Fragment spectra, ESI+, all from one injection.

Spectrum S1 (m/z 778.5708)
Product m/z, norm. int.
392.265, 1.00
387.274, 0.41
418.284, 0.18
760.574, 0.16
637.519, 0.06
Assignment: The ion is C45H81NO7P+. A better scan would help confirm this. RT = 1310 s

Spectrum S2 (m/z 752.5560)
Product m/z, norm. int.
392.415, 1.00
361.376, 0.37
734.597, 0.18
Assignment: Best ion formula, uncertain: C43H79NO7P+. Some main peaks are unassigned, so the spectrum may be mixed. RT = 1303 s

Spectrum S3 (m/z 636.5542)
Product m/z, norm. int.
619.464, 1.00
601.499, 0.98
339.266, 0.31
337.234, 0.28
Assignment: The ion is C39H74NO5+. A better scan would help confirm this. Some main peaks are unassigned, so the spectrum may be mixed. RT = 1352 s

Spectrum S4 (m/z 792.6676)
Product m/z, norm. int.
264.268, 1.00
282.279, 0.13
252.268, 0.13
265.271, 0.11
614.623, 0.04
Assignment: Likely the lipid HexCer 42:2;O2 (C48H91NO8, [M+H-H2O]+). Estimated probability 0.81. RT = 1403 s.
Peaks: m/z 614.623 C42H80NO+; m/z 282.279 C18H36NO+; m/z 264.268 C18H34N+; m/z 252.268 C17H34N+

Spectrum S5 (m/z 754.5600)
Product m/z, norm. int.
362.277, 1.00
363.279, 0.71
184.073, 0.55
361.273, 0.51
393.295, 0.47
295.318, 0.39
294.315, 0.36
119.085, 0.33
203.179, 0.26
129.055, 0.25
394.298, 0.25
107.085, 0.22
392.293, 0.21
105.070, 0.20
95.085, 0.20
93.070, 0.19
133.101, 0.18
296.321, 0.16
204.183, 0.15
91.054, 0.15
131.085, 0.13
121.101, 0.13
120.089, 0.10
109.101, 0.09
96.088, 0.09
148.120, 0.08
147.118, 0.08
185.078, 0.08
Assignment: Low-mass fragments fit 133.101 C10H13+, 131.085 C10H11+, 129.055 C6H9O3+, 121.101 C9H13+, 119.085 C9H11+, 109.101 C8H13+, 107.085 C8H11+, 105.070 C8H9+, 95.085 C7H11+, 93.070 C7H9+, 91.054 C7H7+. No formula scored well. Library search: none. RT = 1305 s

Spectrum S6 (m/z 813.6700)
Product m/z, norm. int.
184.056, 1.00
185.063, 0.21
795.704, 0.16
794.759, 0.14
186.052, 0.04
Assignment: Best ion formula, uncertain: C47H92N2O6P+. What was isolated is the M+2 isotope of that ion. RT = 1333 s

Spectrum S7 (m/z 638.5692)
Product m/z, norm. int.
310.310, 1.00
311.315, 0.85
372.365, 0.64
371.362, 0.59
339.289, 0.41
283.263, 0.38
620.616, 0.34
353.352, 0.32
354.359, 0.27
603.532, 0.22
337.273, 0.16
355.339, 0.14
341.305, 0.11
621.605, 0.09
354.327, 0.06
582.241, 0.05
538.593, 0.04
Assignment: Best ion formula, uncertain: C39H76NO5+. RT = 1405 s

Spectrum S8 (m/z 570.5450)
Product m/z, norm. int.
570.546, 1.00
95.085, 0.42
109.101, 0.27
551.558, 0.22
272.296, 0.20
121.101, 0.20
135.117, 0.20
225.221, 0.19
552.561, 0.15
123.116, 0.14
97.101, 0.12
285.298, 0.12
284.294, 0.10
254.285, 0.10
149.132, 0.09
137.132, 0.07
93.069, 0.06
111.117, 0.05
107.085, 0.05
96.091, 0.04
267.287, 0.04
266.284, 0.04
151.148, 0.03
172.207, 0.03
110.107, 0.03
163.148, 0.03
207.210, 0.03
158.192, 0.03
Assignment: Best ion formula, uncertain: C35H72NO4+. A better scan would help confirm this. Estimated probability 0.68. RT = 1364 s.
Peaks: m/z 570.546 C35H72NO4+ (precursor); m/z 284.294 C18H38NO+; m/z 266.284 C18H36N+; m/z 225.221 C15H29O+; m/z 207.210 C15H27+; m/z 163.148 C12H19+; m/z 151.148 C11H19+; m/z 149.132 C11H17+; m/z 137.132 C10H17+; m/z 135.117 C10H15+; m/z 123.116 C9H15+; m/z 121.101 C9H13+; m/z 111.117 C8H15+; m/z 109.101 C8H13+; m/z 107.085 C8H11+; m/z 97.101 C7H13+; m/z 95.085 C7H11+; m/z 93.069 C7H9+

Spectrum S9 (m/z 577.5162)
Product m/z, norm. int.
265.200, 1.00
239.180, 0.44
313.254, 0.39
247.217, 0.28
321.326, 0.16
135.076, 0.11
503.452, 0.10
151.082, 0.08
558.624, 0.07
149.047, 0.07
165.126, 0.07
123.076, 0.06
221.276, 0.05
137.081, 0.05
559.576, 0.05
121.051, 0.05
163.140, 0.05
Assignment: The ion is C37H69O4+. A better scan would help confirm this. RT = 1394 s

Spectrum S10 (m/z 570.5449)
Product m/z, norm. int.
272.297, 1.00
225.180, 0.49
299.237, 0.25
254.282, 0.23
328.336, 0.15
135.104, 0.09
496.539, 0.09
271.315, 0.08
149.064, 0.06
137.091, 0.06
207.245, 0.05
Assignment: Best ion formula, uncertain: C35H72NO4+. A better scan would help confirm this. RT = 1354 s

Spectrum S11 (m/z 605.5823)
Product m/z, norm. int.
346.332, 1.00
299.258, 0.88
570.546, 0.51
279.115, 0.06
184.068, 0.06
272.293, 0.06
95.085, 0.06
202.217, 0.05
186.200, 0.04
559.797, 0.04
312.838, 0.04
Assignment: Losses from the precursor: H2O + NH3 to 570.546. Low-mass fragments fit 95.085 C7H11+. No formula scored well. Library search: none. RT = 1356 s

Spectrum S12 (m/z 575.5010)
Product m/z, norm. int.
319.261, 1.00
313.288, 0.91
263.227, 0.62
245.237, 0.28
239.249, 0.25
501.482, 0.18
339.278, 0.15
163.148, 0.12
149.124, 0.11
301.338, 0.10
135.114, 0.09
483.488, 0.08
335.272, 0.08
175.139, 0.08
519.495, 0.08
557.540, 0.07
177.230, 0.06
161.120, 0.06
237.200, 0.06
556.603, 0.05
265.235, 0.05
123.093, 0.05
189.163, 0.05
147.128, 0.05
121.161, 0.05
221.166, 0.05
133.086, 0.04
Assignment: Best ion formula, uncertain: C37H67O4+. RT = 1338 s

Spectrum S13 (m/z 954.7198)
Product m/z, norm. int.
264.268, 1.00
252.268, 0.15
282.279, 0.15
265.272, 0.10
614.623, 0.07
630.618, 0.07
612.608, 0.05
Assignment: A weak lead: Hex2Cer 42:2;O2, C54H101NO13, [M+H-H2O]+. Estimated probability 0.60. RT = 1377 s.
Peaks: m/z 630.618 C42H80NO2+; m/z 614.623 C42H80NO+; m/z 612.608 C42H78NO+; m/z 282.279 C18H36NO+; m/z 264.268 C18H34N+; m/z 252.268 C17H34N+

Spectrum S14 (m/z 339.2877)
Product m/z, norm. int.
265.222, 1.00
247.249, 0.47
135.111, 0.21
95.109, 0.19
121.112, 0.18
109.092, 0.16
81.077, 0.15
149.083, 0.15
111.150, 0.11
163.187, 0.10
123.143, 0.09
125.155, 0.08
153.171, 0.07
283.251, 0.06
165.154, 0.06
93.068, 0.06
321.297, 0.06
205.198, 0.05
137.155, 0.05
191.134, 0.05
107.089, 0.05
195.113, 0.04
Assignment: The ion is C21H39O3+. A better scan would help confirm this. Some main peaks are unassigned, so the spectrum may be mixed. RT = 1404 s

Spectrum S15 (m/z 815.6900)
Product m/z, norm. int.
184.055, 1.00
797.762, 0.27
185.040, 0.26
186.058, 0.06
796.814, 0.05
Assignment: Best ion formula, uncertain: C47H94N2O6P+. What was isolated is the M+2 isotope of that ion. RT = 1384 s

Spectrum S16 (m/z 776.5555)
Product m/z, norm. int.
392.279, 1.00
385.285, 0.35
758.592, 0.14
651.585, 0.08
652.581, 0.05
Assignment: Best ion formula, uncertain: C45H79NO7P+. Estimated probability 0.78. RT = 1283 s.
Peaks: m/z 392.279 C23H38NO4+; m/z 385.285 C22H42O3P+

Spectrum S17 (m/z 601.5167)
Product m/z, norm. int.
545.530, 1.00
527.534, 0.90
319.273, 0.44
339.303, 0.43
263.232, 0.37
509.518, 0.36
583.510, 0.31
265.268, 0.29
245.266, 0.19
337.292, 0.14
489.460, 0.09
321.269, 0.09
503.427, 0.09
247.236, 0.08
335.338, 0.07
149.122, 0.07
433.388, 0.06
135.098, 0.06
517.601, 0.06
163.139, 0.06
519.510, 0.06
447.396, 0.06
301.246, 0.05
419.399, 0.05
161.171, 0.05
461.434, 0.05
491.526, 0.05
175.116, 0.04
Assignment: Best ion formula, uncertain: C39H69O4+. RT = 1345 s

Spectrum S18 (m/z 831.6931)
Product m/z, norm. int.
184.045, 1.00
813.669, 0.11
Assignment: Best ion formula, uncertain: C47H96N2O7P+. A better scan would help confirm this. RT = 1349 s

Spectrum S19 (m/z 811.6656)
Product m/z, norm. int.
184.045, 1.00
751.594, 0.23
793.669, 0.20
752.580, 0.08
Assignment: Best ion formula, uncertain: C47H92N2O6P+. A better scan would help confirm this. RT = 1342 s

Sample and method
Species: Homo sapiens
Acquired on: LTQ Velos ETD
Study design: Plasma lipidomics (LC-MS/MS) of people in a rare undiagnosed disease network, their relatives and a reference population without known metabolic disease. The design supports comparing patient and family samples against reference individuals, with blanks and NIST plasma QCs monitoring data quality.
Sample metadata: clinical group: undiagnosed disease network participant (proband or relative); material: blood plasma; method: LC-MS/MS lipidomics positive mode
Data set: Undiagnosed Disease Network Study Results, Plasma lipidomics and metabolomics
